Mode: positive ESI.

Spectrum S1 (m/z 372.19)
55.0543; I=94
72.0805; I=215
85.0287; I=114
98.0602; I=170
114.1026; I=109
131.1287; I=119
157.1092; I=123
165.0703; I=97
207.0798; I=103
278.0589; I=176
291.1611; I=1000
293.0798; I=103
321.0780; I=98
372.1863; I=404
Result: Small ions: 165.0703 C13H9+, 131.1287 C5H15N4+, 114.1026 C5H12N3+, 98.0602 C5H8NO+, 85.0287 C4H5O2+, 72.0805 C4H10N+, 55.0543 C4H7+. RT = 10.5 min

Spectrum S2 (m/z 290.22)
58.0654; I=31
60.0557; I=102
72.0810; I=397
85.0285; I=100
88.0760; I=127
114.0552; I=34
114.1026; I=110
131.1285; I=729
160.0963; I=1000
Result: Small ions: 114.1026 C5H12N3+, 88.0760 C4H10NO+, 85.0285 C4H5O2+, 72.0810 C4H10N+. RT = 10.5 min

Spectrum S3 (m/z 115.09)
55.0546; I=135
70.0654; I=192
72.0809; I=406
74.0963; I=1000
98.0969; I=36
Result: No annotation. RT = 10.5 min

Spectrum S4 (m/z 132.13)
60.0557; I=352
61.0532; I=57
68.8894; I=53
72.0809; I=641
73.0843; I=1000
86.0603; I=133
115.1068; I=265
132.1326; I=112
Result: Unassigned. RT = 11.1 min

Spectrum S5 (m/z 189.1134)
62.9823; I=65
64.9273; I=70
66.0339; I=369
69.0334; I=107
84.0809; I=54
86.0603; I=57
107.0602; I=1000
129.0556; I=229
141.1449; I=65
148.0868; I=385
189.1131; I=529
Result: Small ions: 148.0868 C8H10N3+, 107.0602 C6H7N2+, 84.0809 C5H10N+, 69.0334 C4H5O+, 66.0339 C4H4N+. RT = 11.2 min

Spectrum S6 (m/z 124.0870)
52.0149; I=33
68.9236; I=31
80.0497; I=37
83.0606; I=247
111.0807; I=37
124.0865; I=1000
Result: Small ions: 111.0807 C7H11O+, 83.0606 C4H7N2+, 80.0497 C5H6N+. RT = 11.3 min

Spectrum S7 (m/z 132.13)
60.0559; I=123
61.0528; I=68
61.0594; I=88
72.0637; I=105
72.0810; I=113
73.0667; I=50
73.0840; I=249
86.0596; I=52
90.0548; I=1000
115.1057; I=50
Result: No confident match or formula. RT = 12.0 min

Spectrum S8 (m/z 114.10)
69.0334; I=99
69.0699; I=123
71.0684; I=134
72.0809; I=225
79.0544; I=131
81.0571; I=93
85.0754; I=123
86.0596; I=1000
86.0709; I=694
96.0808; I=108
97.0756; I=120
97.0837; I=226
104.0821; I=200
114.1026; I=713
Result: Unassigned. RT = 12.0 min

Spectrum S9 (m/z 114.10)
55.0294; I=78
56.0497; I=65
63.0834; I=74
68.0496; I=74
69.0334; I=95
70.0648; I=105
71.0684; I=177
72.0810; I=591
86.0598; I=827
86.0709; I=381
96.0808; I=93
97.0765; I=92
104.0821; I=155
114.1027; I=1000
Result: No annotation. RT = 13.0 min

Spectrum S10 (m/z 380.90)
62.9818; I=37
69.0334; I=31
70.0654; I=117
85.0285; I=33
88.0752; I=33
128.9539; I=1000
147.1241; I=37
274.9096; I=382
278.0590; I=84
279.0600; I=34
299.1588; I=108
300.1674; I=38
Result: Reads as inorganic or metal-containing ion. RT = 13.3 min

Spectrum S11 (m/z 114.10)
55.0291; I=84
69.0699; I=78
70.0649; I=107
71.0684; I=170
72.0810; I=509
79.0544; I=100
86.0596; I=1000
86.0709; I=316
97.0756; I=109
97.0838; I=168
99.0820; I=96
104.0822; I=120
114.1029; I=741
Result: No confident match or formula. RT = 13.9 min

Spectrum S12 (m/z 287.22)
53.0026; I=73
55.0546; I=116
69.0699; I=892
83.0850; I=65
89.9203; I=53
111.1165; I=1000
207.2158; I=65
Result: Small ions: 111.1165 C8H15+, 83.0850 C6H11+, 69.0699 C5H9+, 55.0546 C4H7+. RT = 14.5 min

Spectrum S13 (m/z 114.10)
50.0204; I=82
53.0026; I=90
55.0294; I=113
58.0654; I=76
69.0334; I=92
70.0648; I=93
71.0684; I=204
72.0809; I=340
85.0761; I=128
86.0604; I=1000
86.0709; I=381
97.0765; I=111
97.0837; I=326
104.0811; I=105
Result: Unknown. RT = 15.0 min

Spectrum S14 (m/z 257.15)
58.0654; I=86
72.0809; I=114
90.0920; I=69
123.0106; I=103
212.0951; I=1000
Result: Small ions: 72.0809 C4H10N+, 58.0654 C3H8N+. RT = 15.7 min

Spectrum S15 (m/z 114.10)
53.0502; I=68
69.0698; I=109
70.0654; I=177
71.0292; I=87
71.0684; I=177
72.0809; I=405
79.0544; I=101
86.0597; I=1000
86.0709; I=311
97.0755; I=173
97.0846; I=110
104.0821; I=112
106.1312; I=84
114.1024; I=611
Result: Unassigned. RT = 15.9 min

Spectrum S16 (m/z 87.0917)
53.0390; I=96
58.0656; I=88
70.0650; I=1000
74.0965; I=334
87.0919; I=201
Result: Small ions: 70.0650 C4H8N+, 58.0656 C3H8N+. RT = 15.9 min

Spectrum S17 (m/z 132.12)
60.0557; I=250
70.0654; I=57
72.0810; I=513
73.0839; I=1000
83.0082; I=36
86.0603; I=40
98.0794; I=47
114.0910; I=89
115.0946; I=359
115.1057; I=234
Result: Not annotated. RT = 16.8 min

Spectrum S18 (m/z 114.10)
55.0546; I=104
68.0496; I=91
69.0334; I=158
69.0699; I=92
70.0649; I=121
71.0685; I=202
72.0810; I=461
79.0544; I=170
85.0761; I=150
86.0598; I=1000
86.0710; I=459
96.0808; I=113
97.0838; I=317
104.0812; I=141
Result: No confident match or formula. RT = 17.0 min

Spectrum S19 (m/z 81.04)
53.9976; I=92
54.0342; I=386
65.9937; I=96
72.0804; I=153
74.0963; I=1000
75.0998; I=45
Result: Unknown. RT = 18.0 min

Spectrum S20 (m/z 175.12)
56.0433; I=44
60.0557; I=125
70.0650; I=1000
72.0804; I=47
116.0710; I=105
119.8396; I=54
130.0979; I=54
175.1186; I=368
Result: Small ions: 130.0979 C5H12N3O+, 116.0710 C5H10NO2+, 70.0650 C4H8N+. RT = 19.4 min

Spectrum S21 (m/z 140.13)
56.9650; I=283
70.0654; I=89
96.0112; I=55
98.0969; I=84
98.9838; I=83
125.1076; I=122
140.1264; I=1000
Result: Small ions: 125.1076 C7H13N2+, 98.0969 C6H12N+, 70.0654 C4H8N+. RT = 23.0 min

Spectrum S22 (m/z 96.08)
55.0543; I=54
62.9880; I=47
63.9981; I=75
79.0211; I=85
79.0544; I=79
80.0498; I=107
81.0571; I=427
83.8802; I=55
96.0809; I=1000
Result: Small ions: 80.0498 C5H6N+, 79.0544 C6H7+, 55.0543 C4H7+. RT = 23.2 min

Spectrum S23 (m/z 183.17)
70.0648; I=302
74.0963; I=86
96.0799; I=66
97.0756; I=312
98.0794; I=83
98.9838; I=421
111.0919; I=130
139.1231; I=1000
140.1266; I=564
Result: Unassigned. RT = 23.3 min

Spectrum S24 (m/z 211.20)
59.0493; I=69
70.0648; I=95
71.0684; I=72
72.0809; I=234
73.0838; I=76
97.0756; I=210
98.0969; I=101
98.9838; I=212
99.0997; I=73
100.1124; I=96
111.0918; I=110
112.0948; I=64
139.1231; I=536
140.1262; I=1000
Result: Best ion formula, uncertain: C12H24N3+. What was isolated is the M+1 isotope of that ion. RT = 23.4 min

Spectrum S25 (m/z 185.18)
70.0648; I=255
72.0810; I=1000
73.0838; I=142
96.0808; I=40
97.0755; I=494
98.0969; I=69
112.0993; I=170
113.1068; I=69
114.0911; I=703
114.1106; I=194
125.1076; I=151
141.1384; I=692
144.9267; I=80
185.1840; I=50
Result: No confident match or formula. RT = 23.4 min

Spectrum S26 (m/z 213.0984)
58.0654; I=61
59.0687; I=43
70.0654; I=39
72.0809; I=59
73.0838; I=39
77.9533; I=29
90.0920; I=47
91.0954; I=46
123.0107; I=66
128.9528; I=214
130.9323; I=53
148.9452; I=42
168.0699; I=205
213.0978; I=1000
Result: The ion is C7H18NO4S+. What was isolated is the M+1 isotope of that ion. RT = 23.6 min

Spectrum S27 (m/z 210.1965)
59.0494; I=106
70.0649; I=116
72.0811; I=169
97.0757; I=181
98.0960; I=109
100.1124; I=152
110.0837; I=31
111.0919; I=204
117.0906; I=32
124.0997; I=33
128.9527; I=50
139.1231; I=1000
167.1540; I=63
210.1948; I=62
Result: Small ions: 167.1540 C10H19N2+, 139.1231 C8H15N2+, 111.0919 C6H11N2+, 100.1124 C6H14N+, 98.0960 C6H12N+, 97.0757 C5H9N2+, 72.0811 C4H10N+, 70.0649 C4H8N+. RT = 23.6 min

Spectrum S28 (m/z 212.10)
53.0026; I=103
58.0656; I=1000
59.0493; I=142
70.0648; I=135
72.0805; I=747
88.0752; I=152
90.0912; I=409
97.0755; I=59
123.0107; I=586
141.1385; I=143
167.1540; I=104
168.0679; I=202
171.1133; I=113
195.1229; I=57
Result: Small ions: 97.0755 C5H9N2+, 90.0912 C4H12NO+, 88.0752 C4H10NO+, 72.0805 C4H10N+, 70.0648 C4H8N+, 59.0493 C3H7O+, 58.0656 C3H8N+. RT = 23.9 min

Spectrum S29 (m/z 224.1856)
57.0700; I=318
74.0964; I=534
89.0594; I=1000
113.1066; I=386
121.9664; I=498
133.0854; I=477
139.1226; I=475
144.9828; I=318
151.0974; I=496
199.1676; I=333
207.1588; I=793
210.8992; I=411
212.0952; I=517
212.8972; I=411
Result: Small ions: 151.0974 C7H11N4+, 139.1226 C8H15N2+, 74.0964 C4H12N+. RT = 24.0 min

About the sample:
Organism or sample type: Homo sapiens
Instrument: Q Exactive
Run details: clinical group: resistant hypertension patients; material: urine; extract: chloroform/methanol/water (1:3:1); smoking: NonSmoker; method: pHILIC, Q Exactive, positive mode MS/MS
Dataset: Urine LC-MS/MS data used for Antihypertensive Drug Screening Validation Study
